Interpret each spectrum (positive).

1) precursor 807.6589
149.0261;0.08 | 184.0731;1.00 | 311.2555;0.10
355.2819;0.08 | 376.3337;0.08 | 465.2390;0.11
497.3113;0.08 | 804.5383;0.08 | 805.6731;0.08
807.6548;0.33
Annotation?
Best ion formula, uncertain: C44H92N2O8P+. Retention time: 8.8 min.
Assigned peaks: 311.2555 C19H35O3+ | 355.2819 C21H39O4+ | 807.6548 C44H92N2O8P+ precursor

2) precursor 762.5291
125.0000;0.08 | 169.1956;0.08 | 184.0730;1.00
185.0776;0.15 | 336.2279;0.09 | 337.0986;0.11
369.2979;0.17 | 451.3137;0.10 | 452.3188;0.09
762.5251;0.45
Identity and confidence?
C40H77NO10P+; most likely C40H76NO10P as [M+H]+. No structure assigned. Likely class: Glycerophospholipids. Retention time: 9.3 min.
Assigned peaks: 125.0000 C2H6O4P+ | 169.1956 C12H25+ | 336.2279 C16H35NO4P+ | 369.2979 C22H41O4+ | 762.5251 C40H77NO10P+ precursor

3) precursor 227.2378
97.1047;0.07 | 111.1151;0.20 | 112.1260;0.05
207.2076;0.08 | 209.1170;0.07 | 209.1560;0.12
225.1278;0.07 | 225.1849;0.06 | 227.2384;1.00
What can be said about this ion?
Best ion formula, uncertain: C15H31O+. A better scan would help confirm this. Retention time: 9.6 min.

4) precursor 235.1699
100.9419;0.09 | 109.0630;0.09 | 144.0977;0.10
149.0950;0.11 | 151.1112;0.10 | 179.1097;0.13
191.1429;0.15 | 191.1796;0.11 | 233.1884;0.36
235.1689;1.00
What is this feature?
Best ion formula, uncertain: C15H23O2+. Retention time: 8.3 min.

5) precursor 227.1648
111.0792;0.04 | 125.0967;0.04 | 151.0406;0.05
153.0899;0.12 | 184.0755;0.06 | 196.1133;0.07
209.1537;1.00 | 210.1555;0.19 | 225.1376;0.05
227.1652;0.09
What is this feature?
C13H23O3+; most likely C13H22O3 as [M+H]+. No structure assigned. A better scan would help confirm this. Retention time: 5.3 min.
Assigned peaks: 125.0967 C8H13O+ | 153.0899 C9H13O2+ (C4H10O lost) | 209.1537 C13H21O2+ (H2O lost) | 227.1652 C13H23O3+ precursor

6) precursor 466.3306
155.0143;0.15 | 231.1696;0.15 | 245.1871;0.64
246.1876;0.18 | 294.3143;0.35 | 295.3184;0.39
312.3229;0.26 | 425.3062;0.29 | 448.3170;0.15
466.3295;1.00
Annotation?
Best ion formula, uncertain: C23H49NO6P+. A better scan would help confirm this. Retention time: 8.5 min.

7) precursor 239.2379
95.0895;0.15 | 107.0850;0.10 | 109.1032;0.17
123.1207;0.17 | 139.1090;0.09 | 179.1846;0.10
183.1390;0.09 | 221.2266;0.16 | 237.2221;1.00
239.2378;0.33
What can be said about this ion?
C16H31O+; most likely C16H30O as [M+H]+. No structure assigned. Retention time: 9.7 min.

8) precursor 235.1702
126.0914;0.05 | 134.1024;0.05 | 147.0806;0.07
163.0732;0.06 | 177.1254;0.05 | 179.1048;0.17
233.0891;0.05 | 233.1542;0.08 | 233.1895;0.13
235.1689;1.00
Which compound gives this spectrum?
Best ion formula, uncertain: C15H23O2+. A better scan would help confirm this. Retention time: 6.9 min.

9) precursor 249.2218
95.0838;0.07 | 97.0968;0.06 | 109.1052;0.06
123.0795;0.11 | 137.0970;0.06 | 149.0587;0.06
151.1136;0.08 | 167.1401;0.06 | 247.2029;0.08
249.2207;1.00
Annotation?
Best ion formula, uncertain: C17H29O+. Retention time: 9.0 min.

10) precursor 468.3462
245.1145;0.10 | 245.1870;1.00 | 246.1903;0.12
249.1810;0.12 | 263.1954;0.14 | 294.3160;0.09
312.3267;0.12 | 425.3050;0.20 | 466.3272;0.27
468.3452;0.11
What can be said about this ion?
Composition C23H51NO6P+; not identified further. A better scan would help confirm this. Much of the strong signal is not assigned to this ion. Retention time: 8.3 min.

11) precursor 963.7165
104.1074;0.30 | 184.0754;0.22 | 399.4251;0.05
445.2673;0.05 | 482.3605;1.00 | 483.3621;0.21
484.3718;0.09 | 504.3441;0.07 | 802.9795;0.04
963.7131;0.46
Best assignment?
Best ion formula, uncertain: C48H105N2O12P2+. Likely class: Glycerophospholipids. Retention time: 7.8 min.
Assigned peaks: 104.1074 C5H14NO+ | 963.7131 C48H105N2O12P2+ precursor

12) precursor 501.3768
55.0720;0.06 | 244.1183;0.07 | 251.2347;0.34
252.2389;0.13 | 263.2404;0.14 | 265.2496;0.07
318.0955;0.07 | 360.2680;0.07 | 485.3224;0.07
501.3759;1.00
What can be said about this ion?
Composition C26H54NaO7+; not identified further. Another ion of the same compound would help confirm this. Retention time: 9.2 min.

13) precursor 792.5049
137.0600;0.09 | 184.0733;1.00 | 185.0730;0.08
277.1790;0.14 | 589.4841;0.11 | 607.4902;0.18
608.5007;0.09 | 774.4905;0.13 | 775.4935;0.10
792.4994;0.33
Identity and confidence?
Probably PS 34:2;O2, C40H74NO12P, as [M+H]+. Retention time: 9.5 min.
Assigned peaks: 137.0600 C8H9O2+ | 277.1790 C17H25O3+ | 589.4841 C37H65O5+ | 608.5007 C33H71NO6P+ | 774.4905 C40H73NO11P+ (H2O lost) | 792.4994 C40H75NO12P+ precursor

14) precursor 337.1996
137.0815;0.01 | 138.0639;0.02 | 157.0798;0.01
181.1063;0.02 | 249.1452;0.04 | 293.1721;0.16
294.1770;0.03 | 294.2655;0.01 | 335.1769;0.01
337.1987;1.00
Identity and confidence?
Likely C1CN(c2nc(N3CCOCC3)nc(N3CCOCC3)n2)CCO1 (C15H24N6O3, [M+H]+). Likely class: Triazines. Retention time: 4.4 min.
Assigned peaks: 137.0815 C6H9N4+ | 249.1452 C11H17N6O+ (C4H8O2 lost) | 293.1721 C13H21N6O2+ (C2H4O lost) | 337.1987 C15H25N6O3+ precursor
Ranked candidates for C15H24N6O3 [M+H]+: C1CN(c2nc(N3CCOCC3)nc(N3CCOCC3)n2)CCO1: 0.72 | 4-(3,5-dimorpholin-4-yl-1,2,4-triazin-6-yl)morpholine, C1CN(c2nnc(N3CCOCC3)c(N3CCOCC3)n2)CCO1: 0.04 | not listed: 0.24

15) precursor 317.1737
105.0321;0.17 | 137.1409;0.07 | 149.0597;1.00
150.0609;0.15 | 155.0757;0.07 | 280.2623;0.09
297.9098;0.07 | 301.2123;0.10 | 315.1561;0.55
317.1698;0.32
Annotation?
Best ion formula, uncertain: C17H26NaO4+. Retention time: 6.4 min.
Assigned peaks: 149.0597 C9H9O2+ | 317.1698 C17H26NaO4+ precursor

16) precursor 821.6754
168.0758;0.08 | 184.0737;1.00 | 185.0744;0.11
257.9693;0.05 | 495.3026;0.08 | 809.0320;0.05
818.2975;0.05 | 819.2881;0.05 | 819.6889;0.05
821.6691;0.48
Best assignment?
Best ion formula, uncertain: C45H94N2O8P+. Retention time: 9.2 min.
Assigned peaks: 495.3026 C24H48O8P+ | 821.6691 C45H94N2O8P+ precursor

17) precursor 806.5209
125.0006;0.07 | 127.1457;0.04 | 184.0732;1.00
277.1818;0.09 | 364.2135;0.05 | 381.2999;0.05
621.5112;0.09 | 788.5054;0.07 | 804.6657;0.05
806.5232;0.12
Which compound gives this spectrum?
Best ion formula, uncertain: C41H77NO12P+. Retention time: 9.8 min.
Assigned peaks: 125.0006 C2H6O4P+ | 277.1818 C17H25O3+ | 364.2135 C20H30NO5+ | 381.2999 C23H41O4+ | 621.5112 C38H69O6+ | 788.5054 C41H75NO11P+ (H2O lost) | 806.5232 C41H77NO12P+ precursor

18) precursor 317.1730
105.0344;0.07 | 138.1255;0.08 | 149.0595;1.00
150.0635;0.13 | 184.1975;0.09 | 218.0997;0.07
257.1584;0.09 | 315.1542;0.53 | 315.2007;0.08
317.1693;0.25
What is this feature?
Best ion formula, uncertain: C17H26NaO4+. Another ion of the same compound would help confirm this. Retention time: 6.4 min.
Assigned peaks: 105.0344 C7H5O+ | 149.0595 C9H9O2+ | 317.1693 C17H26NaO4+ precursor

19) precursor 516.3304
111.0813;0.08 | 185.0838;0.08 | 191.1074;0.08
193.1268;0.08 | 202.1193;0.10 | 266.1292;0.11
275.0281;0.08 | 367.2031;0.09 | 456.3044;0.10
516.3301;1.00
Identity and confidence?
C28H47NNaO6+; most likely C28H47NO6 as [M+Na]+. No structure assigned. A better scan would help confirm this. Retention time: 9.5 min.
Assigned peaks: 111.0813 C7H11O+ | 191.1074 C12H15O2+ | 202.1193 C11H17NNaO+ | 456.3044 C26H43NNaO4+ (C2H4O2 lost) | 516.3301 C28H47NNaO6+ precursor

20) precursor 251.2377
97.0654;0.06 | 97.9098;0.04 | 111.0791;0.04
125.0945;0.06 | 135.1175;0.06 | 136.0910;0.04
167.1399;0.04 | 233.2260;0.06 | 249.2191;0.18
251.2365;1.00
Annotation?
Best ion formula, uncertain: C17H31O+. Retention time: 9.7 min.

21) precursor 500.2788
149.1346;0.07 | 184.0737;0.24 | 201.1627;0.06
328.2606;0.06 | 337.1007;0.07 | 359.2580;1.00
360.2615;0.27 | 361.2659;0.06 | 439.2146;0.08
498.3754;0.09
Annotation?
Best ion formula, uncertain: C25H43NO7P+. Likely class: Glycerophospholipids. Retention time: 6.7 min.
Assigned peaks: 201.1627 C15H21+ | 359.2580 C23H35O3+

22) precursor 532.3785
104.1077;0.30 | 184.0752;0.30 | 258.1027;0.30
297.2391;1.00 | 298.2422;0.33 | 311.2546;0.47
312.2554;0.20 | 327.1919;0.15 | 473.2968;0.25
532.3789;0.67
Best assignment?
Best ion formula, uncertain: C28H55NO6P+. Another ion of the same compound would help confirm this. Retention time: 8.5 min.
Assigned peaks: 104.1077 C5H14NO+ | 297.2391 C18H33O3+ | 311.2546 C19H35O3+ | 327.1919 C14H32O6P+ | 532.3789 C28H55NO6P+ precursor

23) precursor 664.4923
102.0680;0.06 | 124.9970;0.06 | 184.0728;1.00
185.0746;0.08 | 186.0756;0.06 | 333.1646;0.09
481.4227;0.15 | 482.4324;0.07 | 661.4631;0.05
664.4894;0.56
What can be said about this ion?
C35H71NO8P+; most likely C35H70NO8P as [M+H]+. No structure assigned. Likely class: Glycerophospholipids. Retention time: 9.6 min.
Assigned peaks: 482.4324 C33H56NO+ | 664.4894 C35H71NO8P+ precursor

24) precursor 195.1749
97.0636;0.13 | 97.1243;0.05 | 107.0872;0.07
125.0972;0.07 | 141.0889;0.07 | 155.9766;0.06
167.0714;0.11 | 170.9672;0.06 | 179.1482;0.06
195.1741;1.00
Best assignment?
Best ion formula, uncertain: C13H23O+. Retention time: 7.6 min.

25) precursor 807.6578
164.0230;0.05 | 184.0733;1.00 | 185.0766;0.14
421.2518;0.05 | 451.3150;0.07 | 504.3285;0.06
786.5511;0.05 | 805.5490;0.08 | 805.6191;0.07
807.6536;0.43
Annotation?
Best ion formula, uncertain: C44H92N2O8P+. Retention time: 9.3 min.
Assigned peaks: 451.3150 C23H48O6P+ | 807.6536 C44H92N2O8P+ precursor

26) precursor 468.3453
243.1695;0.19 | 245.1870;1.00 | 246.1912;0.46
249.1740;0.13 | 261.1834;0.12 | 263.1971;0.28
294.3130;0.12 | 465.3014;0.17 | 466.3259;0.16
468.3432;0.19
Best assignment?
Composition C23H51NO6P+; not identified further. A better scan would help confirm this. Much of the strong signal is not assigned to this ion. Retention time: 8.3 min.

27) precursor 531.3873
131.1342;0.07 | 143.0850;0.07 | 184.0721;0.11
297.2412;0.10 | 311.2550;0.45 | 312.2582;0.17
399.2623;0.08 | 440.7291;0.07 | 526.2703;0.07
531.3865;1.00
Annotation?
Best ion formula, uncertain: C27H56NaO8+. Another ion of the same compound would help confirm this. Retention time: 8.8 min.

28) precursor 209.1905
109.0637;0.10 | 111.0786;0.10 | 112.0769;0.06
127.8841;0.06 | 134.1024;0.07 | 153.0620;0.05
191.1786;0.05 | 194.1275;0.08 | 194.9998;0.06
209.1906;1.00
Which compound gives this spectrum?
Best ion formula, uncertain: C14H25O+. Retention time: 9.2 min.

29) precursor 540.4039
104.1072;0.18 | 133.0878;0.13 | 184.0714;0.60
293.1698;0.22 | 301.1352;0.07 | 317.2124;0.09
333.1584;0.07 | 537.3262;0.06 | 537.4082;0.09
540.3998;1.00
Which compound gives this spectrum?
Best ion formula, uncertain: C27H59NO7P+. A better scan would help confirm this. Retention time: 8.2 min.
Assigned peaks: 104.1072 C5H14NO+ | 540.3998 C27H59NO7P+ precursor

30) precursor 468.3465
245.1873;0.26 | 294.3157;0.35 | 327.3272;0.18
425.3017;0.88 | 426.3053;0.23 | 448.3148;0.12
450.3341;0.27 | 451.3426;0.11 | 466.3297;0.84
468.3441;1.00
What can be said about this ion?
Probably LPE O-18:0, C23H50NO6P, as [M+H]+. Retention time: 8.4 min.
Assigned peaks: 245.1873 C17H25O+ | 294.3157 C20H40N+ | 327.3272 C21H43O2+ | 425.3017 C21H46O6P+ (C2H5N lost) | 450.3341 C23H49NO5P+ (H2O lost) | 468.3441 C23H51NO6P+ precursor

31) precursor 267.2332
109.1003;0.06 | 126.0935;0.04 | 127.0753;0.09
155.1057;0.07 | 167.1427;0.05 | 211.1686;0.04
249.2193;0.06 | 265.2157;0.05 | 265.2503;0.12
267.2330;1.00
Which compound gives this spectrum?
Best ion formula, uncertain: C17H31O2+. Retention time: 9.2 min.

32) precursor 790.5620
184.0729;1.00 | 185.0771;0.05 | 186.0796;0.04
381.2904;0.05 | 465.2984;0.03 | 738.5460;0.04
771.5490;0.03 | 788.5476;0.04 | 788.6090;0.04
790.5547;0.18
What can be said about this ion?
C42H81NO10P+; most likely C42H80NO10P as [M+H]+. No structure assigned. Likely class: Glycerophospholipids. Retention time: 9.8 min.

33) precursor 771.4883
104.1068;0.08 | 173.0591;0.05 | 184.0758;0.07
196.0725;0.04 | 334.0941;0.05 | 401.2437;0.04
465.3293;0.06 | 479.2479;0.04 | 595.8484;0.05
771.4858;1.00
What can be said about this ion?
Tentatively the lipid PS 34:5 (C40H68NO10P, [M+NH4]+). A better scan would help confirm this. Retention time: 8.1 min.
Assigned peaks: 104.1068 C5H14NO+ | 196.0725 C6H15NO4P+ | 334.0941 C16H16NO7+ | 479.2479 C21H40N2O8P+ | 771.4858 C40H72N2O10P+ precursor

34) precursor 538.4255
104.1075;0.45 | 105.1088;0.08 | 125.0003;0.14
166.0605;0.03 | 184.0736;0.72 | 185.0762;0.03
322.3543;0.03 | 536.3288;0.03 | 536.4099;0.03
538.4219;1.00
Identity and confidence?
Tentatively the lipid LPC O-20:0 (C28H60NO6P, [M+H]+). Retention time: 9.4 min.
Assigned peaks: 104.1075 C5H14NO+ | 125.0003 C2H6O4P+ | 538.4219 C28H61NO6P+ precursor

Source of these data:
Organism: Cyanobacteria
Mass spectrometer: maXis
Preparation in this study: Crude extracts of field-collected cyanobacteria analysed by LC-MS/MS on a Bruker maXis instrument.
Method: maXis LC-MS/MS
Material: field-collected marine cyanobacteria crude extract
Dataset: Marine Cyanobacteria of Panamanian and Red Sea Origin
